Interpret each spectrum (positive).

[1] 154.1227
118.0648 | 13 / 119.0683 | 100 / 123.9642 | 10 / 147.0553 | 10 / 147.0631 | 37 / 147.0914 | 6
Ion formula probably C9H16NO+. Much of the strong signal is not assigned to this ion.

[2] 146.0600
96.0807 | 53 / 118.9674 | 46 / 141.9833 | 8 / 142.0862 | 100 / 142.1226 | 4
Ion formula probably C9H8NO+. Much of the strong signal is not assigned to this ion.

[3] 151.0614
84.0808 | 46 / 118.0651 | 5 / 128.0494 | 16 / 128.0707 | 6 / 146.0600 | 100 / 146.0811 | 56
Ion formula probably C6H7N4O+. Much of the strong signal is not assigned to this ion.

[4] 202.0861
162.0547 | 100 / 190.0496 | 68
Ion formula probably C12H12NO2+.
Peak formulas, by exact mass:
  162.0547: C9H8NO2+

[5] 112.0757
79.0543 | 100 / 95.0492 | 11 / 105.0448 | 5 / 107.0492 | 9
Composition C6H10NO+; not identified further.

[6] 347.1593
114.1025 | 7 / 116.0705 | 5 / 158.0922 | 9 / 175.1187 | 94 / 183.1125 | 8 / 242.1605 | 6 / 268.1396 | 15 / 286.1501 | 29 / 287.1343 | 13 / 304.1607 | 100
Low-mass fragments fit 158.0922 C6H12N3O2+, 116.0705 C5H10NO2+, 114.1025 C5H12N3+. No formula scored well. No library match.

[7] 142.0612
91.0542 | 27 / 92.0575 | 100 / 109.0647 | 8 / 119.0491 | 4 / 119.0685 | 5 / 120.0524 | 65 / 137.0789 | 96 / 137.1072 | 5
Ion formula probably C5H8N3O2+. Much of the strong signal is not assigned to this ion.

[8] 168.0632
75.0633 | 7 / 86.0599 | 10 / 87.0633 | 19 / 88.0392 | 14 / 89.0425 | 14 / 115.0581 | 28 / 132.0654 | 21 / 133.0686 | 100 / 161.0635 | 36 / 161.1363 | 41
Low-mass fragments fit 132.0654 C5H10NO3+, 88.0392 C3H6NO2+, 86.0599 C4H8NO+. No formula scored well. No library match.

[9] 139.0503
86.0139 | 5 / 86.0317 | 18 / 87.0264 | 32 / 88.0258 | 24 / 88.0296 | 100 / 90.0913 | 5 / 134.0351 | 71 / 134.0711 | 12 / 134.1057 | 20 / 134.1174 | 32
Ion C6H7N2O2+, likely [M+H]+ of C6H6N2O2; structure open. Much of the strong signal is not assigned to this ion.

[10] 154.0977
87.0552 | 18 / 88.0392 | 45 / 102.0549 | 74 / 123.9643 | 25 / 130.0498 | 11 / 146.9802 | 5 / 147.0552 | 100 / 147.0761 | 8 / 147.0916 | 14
Low-mass fragments fit 87.0552 C3H7N2O+. No formula scored well. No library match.

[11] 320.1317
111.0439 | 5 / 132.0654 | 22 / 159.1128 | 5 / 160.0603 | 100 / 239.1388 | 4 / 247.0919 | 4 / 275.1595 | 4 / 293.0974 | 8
Low-mass fragments fit 132.0654 C5H10NO3+. Candidate ion formulas, none certain: C11H23NNaO8+ (64% of fragment height). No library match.

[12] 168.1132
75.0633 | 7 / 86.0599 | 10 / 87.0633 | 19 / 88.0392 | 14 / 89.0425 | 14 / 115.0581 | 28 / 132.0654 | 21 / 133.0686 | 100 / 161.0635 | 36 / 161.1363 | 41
Low-mass fragments fit 86.0599 C4H8NO+. No formula scored well. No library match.

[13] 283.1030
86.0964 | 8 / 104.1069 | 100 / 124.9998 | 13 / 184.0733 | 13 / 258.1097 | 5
Low-mass fragments fit 104.1069 C5H14NO+, 86.0964 C5H12N+. Candidate ion formulas, none certain: C11H15N4O5+ (74% of fragment height). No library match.

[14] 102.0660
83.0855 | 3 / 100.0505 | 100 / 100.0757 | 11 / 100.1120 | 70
Ion C3H8N3O+, likely [M+H]+ of C3H7N3O; structure open.

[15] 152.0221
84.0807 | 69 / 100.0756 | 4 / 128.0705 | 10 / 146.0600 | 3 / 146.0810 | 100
No formula scored well. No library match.

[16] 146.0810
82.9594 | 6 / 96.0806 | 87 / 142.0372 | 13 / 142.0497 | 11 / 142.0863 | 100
Ion formula probably C6H12NO3+. Much of the strong signal is not assigned to this ion.

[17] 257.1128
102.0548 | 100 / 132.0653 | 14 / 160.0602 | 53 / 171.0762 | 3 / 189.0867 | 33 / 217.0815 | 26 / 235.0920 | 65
Ion formula probably C11H17N2O5+.
Peak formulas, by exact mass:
  217.0815: C8H13N2O5+
  189.0867: C7H13N2O4+
  160.0602: C6H10NO4+
  132.0653: C5H10NO3+
  102.0548: C4H8NO2+

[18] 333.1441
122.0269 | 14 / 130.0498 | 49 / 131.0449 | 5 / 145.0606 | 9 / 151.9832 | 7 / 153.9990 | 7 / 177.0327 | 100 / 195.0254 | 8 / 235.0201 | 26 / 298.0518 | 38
Low-mass fragments fit 145.0606 C5H9N2O3+, 130.0498 C5H8NO3+. No formula scored well. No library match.

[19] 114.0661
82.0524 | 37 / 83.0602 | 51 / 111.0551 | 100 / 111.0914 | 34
Ion formula probably C4H8N3O+. Much of the strong signal is not assigned to this ion.

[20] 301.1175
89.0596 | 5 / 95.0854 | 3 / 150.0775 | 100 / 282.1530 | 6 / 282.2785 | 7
No formula scored well. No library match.

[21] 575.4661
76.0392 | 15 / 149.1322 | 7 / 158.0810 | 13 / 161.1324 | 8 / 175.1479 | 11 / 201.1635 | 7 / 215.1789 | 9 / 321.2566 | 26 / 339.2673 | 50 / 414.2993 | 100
Low-mass fragments fit 161.1324 C12H17+, 149.1322 C11H17+, 76.0392 C2H6NO2+. No formula scored well. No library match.

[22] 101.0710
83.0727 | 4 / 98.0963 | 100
Ion formula probably C4H9N2O+. Much of the strong signal is not assigned to this ion.

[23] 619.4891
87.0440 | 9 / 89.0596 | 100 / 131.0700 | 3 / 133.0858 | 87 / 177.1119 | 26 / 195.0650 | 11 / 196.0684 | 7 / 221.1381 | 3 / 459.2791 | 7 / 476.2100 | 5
Low-mass fragments fit 89.0596 C4H9O2+, 87.0440 C4H7O2+. Candidate ion formulas, none certain: C33H67N2O8+ (89% of fragment height). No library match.

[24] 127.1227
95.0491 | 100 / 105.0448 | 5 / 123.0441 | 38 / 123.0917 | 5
Ion formula probably C7H15N2+. Much of the strong signal is not assigned to this ion.

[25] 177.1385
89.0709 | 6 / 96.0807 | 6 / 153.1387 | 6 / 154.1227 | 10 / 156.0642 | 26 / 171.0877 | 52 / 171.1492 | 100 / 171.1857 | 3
Low-mass fragments fit 96.0807 C6H10N+. No formula scored well. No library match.

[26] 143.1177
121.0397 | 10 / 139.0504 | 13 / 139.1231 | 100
Ion formula probably C7H15N2O+. Much of the strong signal is not assigned to this ion.

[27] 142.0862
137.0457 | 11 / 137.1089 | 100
Composition C7H12NO2+; not identified further. Much of the strong signal is not assigned to this ion.

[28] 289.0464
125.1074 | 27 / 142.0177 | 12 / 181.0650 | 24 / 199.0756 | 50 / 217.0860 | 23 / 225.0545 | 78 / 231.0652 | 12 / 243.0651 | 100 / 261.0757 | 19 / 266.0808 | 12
No formula scored well. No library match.

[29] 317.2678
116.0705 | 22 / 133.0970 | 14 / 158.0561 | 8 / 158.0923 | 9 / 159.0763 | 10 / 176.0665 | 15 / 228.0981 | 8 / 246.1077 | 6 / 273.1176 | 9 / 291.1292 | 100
Low-mass fragments fit 158.0923 C6H12N3O2+, 116.0705 C5H10NO2+. No formula scored well. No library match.

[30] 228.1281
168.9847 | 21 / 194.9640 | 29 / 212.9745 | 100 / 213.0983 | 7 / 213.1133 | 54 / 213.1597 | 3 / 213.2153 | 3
Ion formula probably C9H18N5S+. Much of the strong signal is not assigned to this ion.

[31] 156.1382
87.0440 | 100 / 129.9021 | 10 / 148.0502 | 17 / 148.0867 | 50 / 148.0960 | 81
Composition C9H18NO+; not identified further. Much of the strong signal is not assigned to this ion.

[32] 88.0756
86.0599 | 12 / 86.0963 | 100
Composition C4H10NO+; not identified further. Much of the strong signal is not assigned to this ion.

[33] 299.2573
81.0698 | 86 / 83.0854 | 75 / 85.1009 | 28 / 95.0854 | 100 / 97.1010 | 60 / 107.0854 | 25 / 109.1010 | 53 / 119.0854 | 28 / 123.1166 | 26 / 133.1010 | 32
Ion C18H35O3+, likely [M+H]+ of C18H34O3; structure open.
Chance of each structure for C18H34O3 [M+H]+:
  0.30 FA 18:1+1O, CCCCCCCCC1OC1CCCCCCCC(=O)O
  0.05 10-Oxooctadecanoic acid, CCCCCCCCC(=O)CCCCCCCCC(=O)O
  0.04 12-Oxooctadecanoic acid, CCCCCCC(=O)CCCCCCCCCCC(=O)O
  0.61 not listed
Peak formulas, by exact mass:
  133.1010: C10H13+
  123.1166: C9H15+
  119.0854: C9H11+
  109.1010: C8H13+
  107.0854: C8H11+
  97.1010: C7H13+
  95.0854: C7H11+
  85.1009: C6H13+
  83.0854: C6H11+
  81.0698: C6H9+

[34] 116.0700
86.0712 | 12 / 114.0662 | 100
Composition C5H10NO2+; not identified further. Much of the strong signal is not assigned to this ion.
